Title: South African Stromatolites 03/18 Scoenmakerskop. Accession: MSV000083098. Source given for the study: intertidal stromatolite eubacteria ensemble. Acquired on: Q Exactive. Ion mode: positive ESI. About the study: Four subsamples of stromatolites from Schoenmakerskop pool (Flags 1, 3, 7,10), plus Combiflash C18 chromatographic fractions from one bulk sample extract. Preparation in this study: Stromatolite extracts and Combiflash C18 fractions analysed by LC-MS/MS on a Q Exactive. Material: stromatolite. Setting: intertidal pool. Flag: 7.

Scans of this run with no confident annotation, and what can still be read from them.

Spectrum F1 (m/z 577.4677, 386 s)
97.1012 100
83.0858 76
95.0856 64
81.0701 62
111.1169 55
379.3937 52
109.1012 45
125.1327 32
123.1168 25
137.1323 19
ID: [M+H]+ of C32H64O8; a weak lead is CC(O)CCCCCCCCCCCCCCCCCCCCCC(O)CCOC1OC(CO)C(O)C(O)C1O or something close to it. Class: Fatty Acyls.
Peak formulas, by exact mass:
m/z 81.0701 C6H9+
m/z 83.0858 C6H11+
m/z 95.0856 C7H11+
m/z 97.1012 C7H13+
m/z 109.1012 C8H13+
m/z 111.1169 C8H15+
m/z 123.1168 C9H15+
m/z 125.1327 C9H17+
m/z 137.1323 C10H17+
m/z 379.3937 C26H51O+
Candidates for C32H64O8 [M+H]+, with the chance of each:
CC(O)CCCCCCCCCCCCCCCCCCCCCC(O)CCOC1OC(CO)C(O)C(O)C1O 0.66
none of these 0.34

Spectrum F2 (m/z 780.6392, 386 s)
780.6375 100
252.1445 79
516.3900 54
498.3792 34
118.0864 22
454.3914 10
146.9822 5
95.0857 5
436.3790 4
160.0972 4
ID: Ion formula probably C46H86NO8+.
Peak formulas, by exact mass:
m/z 95.0857 C7H11+
m/z 118.0864 C5H12NO2+
m/z 160.0972 C7H14NO3+
m/z 252.1445 C10H22NO6+
m/z 436.3790 C27H50NO3+
m/z 454.3914 C27H52NO4+
m/z 498.3792 C28H52NO6+
m/z 516.3900 C28H54NO7+
m/z 780.6375 precursor

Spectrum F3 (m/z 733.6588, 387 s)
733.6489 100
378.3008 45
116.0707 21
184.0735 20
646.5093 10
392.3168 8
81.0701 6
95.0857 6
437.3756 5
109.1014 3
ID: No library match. No confident formula. Low-mass fragments fit 116.0707 C5H10NO2+, 109.1014 C8H13+, 95.0857 C7H11+, 81.0701 C6H9+.

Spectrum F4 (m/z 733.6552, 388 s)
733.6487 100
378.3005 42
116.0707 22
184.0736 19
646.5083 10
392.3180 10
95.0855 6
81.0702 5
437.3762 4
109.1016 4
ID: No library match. No confident formula. Low-mass fragments fit 116.0707 C5H10NO2+, 109.1016 C8H13+, 95.0855 C7H11+, 81.0702 C6H9+.

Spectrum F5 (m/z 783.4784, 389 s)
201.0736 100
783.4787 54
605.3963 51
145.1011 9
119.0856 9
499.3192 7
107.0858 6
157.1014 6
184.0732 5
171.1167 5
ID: C47H68NaO8+; most likely C47H68O8 as [M+Na]+. No structure assigned.
Peak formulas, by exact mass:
m/z 107.0858 C8H11+
m/z 119.0856 C9H11+
m/z 145.1011 C11H13+
m/z 157.1014 C12H13+
m/z 171.1167 C13H15+
m/z 201.0736 C7H14NaO5+
m/z 605.3963 C40H54NaO3+
m/z 783.4787 precursor

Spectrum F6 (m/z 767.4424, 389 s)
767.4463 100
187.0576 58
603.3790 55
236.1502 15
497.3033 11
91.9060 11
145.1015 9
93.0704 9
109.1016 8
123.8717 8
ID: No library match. No confident formula. Low-mass fragments fit 145.1015 C11H13+, 109.1016 C8H13+, 93.0704 C7H9+.

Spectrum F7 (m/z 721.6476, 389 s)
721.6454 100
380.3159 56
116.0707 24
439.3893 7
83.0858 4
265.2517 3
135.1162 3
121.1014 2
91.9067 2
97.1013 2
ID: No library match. Ranked ion formulas (unconfirmed): C44H85N2O5+ (score 0.27, explains 78%). Low-mass fragments fit 135.1162 C10H15+, 116.0707 C5H10NO2+, 83.0858 C6H11+.

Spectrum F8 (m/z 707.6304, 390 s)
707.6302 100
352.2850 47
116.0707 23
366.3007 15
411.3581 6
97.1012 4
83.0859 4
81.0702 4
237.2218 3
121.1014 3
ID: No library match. Ranked ion formulas (unconfirmed): C43H83N2O5+ (score 0.45, explains 90%). Low-mass fragments fit 121.1014 C9H13+, 116.0707 C5H10NO2+, 97.1012 C7H13+, 83.0859 C6H11+, 81.0702 C6H9+.

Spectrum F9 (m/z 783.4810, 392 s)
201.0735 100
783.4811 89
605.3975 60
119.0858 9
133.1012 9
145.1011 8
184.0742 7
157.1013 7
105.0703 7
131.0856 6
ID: C47H68NaO8+; most likely C47H68O8 as [M+Na]+. No structure assigned.
Peak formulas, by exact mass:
m/z 105.0703 C8H9+
m/z 119.0858 C9H11+
m/z 131.0856 C10H11+
m/z 133.1012 C10H13+
m/z 145.1011 C11H13+
m/z 157.1013 C12H13+
m/z 201.0735 C7H14NaO5+
m/z 605.3975 C40H54NaO3+
m/z 783.4811 precursor

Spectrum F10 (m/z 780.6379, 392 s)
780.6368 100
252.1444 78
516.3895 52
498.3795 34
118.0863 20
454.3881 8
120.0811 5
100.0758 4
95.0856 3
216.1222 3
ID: Ion formula probably C46H86NO8+.
Peak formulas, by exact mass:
m/z 95.0856 C7H11+
m/z 100.0758 C5H10NO+
m/z 118.0863 C5H12NO2+
m/z 120.0811 C8H10N+
m/z 252.1444 C10H22NO6+
m/z 454.3881 C27H52NO4+
m/z 498.3795 C28H52NO6+
m/z 516.3895 C28H54NO7+
m/z 780.6368 precursor

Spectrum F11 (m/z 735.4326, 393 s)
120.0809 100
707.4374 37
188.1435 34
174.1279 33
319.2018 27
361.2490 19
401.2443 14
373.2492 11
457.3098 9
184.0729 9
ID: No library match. No confident formula. Losses from the precursor: CO to 707.4374. Low-mass fragments fit 174.1279 C12H16N+, 120.0809 C8H10N+. Commonly read as 120.0809 (phenylalanine immonium), though other structures fit.

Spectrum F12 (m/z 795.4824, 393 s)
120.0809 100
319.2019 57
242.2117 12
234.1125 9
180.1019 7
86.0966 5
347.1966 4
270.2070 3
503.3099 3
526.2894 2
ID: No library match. No confident formula. Low-mass fragments fit 120.0809 C8H10N+, 86.0966 C5H12N+. Commonly read as 120.0809 (phenylalanine immonium), though other structures fit.

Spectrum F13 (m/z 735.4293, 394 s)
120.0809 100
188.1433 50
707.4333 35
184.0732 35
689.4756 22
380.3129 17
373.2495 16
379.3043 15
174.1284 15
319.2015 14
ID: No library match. No confident formula. Losses from the precursor: CO to 707.4333. Low-mass fragments fit 174.1284 C12H16N+, 120.0809 C8H10N+. Commonly read as 120.0809 (phenylalanine immonium), though other structures fit.

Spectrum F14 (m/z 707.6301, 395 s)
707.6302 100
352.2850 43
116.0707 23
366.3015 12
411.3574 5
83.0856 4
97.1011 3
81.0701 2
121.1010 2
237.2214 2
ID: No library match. Ranked ion formulas (unconfirmed): C43H83N2O5+ (score 0.46, explains 100%). Low-mass fragments fit 121.1010 C9H13+, 116.0707 C5H10NO2+, 97.1011 C7H13+, 83.0856 C6H11+, 81.0701 C6H9+.

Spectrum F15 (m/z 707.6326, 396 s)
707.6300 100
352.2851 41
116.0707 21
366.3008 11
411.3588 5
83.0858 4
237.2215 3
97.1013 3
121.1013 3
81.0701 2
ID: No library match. Ranked ion formulas (unconfirmed): C43H83N2O5+ (score 0.11, explains 97%). Low-mass fragments fit 121.1013 C9H13+, 116.0707 C5H10NO2+, 97.1013 C7H13+, 83.0858 C6H11+, 81.0701 C6H9+.

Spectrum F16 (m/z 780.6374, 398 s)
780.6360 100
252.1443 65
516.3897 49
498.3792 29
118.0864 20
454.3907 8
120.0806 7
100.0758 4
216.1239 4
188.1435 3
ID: Ion formula probably C46H86NO8+.
Peak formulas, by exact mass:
m/z 100.0758 C5H10NO+
m/z 118.0864 C5H12NO2+
m/z 120.0806 C8H10N+
m/z 188.1435 C13H18N+
m/z 216.1239 C10H18NO4+
m/z 252.1443 C10H22NO6+
m/z 454.3907 C27H52NO4+
m/z 498.3792 C28H52NO6+
m/z 516.3897 C28H54NO7+
m/z 780.6360 precursor

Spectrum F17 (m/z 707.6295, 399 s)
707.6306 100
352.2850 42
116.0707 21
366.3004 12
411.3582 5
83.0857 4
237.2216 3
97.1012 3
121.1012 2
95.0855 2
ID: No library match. Ranked ion formulas (unconfirmed): C43H83N2O5+ (score 0.43, explains 100%). Low-mass fragments fit 121.1012 C9H13+, 116.0707 C5H10NO2+, 97.1012 C7H13+, 95.0855 C7H11+, 83.0857 C6H11+.

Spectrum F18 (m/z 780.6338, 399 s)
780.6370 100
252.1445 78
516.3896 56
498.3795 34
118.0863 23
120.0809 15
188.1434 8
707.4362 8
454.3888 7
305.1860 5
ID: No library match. No confident formula. Low-mass fragments fit 120.0809 C8H10N+, 118.0863 C5H12NO2+. Commonly read as 120.0809 (phenylalanine immonium), though other structures fit.

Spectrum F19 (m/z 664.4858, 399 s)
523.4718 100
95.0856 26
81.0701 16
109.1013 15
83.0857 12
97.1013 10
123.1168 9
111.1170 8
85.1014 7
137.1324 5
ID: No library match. No confident formula. Low-mass fragments fit 123.1168 C9H15+, 111.1170 C8H15+, 109.1013 C8H13+, 97.1013 C7H13+, 95.0856 C7H11+, 85.1014 C6H13+, 83.0857 C6H11+, 81.0701 C6H9+.

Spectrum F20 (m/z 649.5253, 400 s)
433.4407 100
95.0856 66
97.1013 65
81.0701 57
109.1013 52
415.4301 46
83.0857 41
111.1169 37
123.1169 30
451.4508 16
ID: C36H73O9+; most likely C36H72O9 as [M+H]+. No structure assigned.
Peak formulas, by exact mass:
m/z 81.0701 C6H9+
m/z 83.0857 C6H11+
m/z 95.0856 C7H11+
m/z 97.1013 C7H13+
m/z 109.1013 C8H13+
m/z 111.1169 C8H15+
m/z 123.1169 C9H15+
m/z 451.4508 C30H59O2+
Candidates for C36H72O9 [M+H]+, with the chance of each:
1-(O-glucopyranosyl)-(1,3R,27S,29R)-triacontanetetrol, CC(O)CC(O)CCCCCCCCCCCCCCCCCCCCCCCC(O)CCOC1OC(CO)C(O)C(O)C1O 0.53
none of these 0.47

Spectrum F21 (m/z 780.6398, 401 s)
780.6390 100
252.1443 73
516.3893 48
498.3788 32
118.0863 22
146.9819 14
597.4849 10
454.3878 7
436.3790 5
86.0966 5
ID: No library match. No confident formula. Low-mass fragments fit 118.0863 C5H12NO2+, 86.0966 C5H12N+.

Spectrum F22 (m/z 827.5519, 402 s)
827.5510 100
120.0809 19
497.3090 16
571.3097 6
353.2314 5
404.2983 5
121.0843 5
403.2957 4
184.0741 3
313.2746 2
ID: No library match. No confident formula. Low-mass fragments fit 120.0809 C8H10N+. Commonly read as 120.0809 (phenylalanine immonium), though other structures fit.

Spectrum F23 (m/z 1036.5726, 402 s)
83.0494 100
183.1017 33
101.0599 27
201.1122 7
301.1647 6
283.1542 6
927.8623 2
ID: Ion formula probably C50H86NO21+.
Peak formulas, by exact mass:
m/z 83.0494 C5H7O+
m/z 101.0599 C5H9O2+
m/z 183.1017 C10H15O3+
m/z 201.1122 C10H17O4+
m/z 283.1542 C15H23O5+
m/z 301.1647 C15H25O6+

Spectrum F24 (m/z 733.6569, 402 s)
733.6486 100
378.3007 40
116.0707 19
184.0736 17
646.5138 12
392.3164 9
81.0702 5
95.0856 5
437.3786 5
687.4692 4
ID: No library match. No confident formula. Low-mass fragments fit 116.0707 C5H10NO2+, 95.0856 C7H11+, 81.0702 C6H9+.

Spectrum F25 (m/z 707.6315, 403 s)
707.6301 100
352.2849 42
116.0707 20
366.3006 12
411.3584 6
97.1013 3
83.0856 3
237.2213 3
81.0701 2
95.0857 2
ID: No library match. Ranked ion formulas (unconfirmed): C43H83N2O5+ (score 0.33, explains 100%). Low-mass fragments fit 116.0707 C5H10NO2+, 97.1013 C7H13+, 83.0856 C6H11+, 81.0701 C6H9+.

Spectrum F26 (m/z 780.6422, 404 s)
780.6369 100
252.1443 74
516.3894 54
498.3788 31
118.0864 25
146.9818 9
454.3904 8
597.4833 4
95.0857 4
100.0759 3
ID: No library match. No confident formula. Low-mass fragments fit 118.0864 C5H12NO2+, 95.0857 C7H11+.

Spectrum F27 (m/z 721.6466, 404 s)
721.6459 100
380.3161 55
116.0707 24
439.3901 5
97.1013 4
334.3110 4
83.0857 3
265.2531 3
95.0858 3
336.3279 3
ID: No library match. Ranked ion formulas (unconfirmed): C44H85N2O5+ (score 0.37, explains 91%). Low-mass fragments fit 116.0707 C5H10NO2+, 97.1013 C7H13+, 95.0858 C7H11+, 83.0857 C6H11+.

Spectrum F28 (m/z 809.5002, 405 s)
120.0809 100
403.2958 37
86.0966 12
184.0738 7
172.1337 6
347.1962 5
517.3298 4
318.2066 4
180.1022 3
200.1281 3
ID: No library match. No confident formula. Low-mass fragments fit 172.1337 C9H18NO2+, 120.0809 C8H10N+, 86.0966 C5H12N+. Commonly read as 120.0809 (phenylalanine immonium), though other structures fit.

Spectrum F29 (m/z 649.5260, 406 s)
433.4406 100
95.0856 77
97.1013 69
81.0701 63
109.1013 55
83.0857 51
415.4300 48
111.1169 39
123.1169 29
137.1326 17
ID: C36H73O9+; most likely C36H72O9 as [M+H]+. No structure assigned. Class: Fatty Acyls.
Peak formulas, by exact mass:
m/z 81.0701 C6H9+
m/z 83.0857 C6H11+
m/z 95.0856 C7H11+
m/z 97.1013 C7H13+
m/z 109.1013 C8H13+
m/z 111.1169 C8H15+
m/z 123.1169 C9H15+
m/z 137.1326 C10H17+
Candidates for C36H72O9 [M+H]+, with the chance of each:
1-(O-glucopyranosyl)-(1,3R,27S,29R)-triacontanetetrol, CC(O)CC(O)CCCCCCCCCCCCCCCCCCCCCCCC(O)CCOC1OC(CO)C(O)C(O)C1O 0.53
none of these 0.47

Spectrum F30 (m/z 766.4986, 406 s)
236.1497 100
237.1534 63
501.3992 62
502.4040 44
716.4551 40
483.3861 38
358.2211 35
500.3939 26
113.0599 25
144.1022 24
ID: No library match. No confident formula. Low-mass fragments fit 144.1022 C7H14NO2+, 113.0599 C6H9O2+.
